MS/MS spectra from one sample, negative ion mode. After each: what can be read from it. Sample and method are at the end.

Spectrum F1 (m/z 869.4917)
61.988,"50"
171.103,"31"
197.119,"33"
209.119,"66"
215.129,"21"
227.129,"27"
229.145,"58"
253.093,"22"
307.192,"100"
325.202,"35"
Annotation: Best ion formula, uncertain: C45H73O16-. Energy setting: 27.5.
Annotated peaks: 171.103 C9H15O3-; 197.119 C11H17O3-; 209.119 C12H17O3-; 215.129 C11H19O4-; 227.129 C12H19O4-; 229.145 C12H21O4-; 253.093 C9H17O8-; 307.192 C18H27O4-; 325.202 C18H29O5-

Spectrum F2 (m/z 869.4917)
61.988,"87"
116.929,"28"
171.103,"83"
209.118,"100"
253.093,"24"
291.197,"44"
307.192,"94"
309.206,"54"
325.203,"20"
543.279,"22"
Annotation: Best ion formula, uncertain: C45H73O16-. Energy setting: 27.5.
Annotated peaks: 171.103 C9H15O3-; 209.118 C12H17O3-; 253.093 C9H17O8-; 291.197 C18H27O3-; 307.192 C18H27O4-; 309.206 C18H29O4-; 325.203 C18H29O5-

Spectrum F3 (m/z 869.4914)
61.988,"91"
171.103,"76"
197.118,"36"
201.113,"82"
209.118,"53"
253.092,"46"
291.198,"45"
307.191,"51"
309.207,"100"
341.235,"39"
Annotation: Low-mass fragments fit 171.103 C9H15O3-. No formula scored well. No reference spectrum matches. Energy setting: 27.5.

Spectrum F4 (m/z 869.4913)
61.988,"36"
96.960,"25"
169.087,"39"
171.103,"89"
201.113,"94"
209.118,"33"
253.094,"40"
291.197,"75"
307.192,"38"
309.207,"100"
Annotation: No formula scored well. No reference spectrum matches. Energy setting: 27.5.

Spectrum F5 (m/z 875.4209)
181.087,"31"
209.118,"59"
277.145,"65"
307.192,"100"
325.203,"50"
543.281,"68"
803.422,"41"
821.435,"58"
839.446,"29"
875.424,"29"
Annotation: Neutral losses: HCl to 839.446. No formula scored well. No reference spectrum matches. Energy setting: 27.5.

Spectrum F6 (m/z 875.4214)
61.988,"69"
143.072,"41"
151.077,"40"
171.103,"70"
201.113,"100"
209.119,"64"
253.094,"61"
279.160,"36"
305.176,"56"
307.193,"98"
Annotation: Low-mass fragments fit 143.072 C7H11O3-. No formula scored well. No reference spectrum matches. Energy setting: 27.5.

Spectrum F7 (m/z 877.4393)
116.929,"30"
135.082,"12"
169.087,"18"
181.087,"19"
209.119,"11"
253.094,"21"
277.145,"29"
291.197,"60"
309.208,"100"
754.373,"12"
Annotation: Low-mass fragments fit 135.082 C9H11O-. No formula scored well. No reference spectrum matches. Energy setting: 27.5.

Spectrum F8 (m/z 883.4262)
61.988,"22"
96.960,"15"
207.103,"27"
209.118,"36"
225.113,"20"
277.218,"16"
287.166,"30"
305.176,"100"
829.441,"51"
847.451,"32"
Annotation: Neutral losses: HCl to 847.451. No formula scored well. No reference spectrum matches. Energy setting: 27.5.

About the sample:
Species named by the depositors: Aconitum carmichaelii
MS platform: Q Exactive
Study: Reference metabolome of Aconitum carmichaelii, several tissues, redundant spectra removed
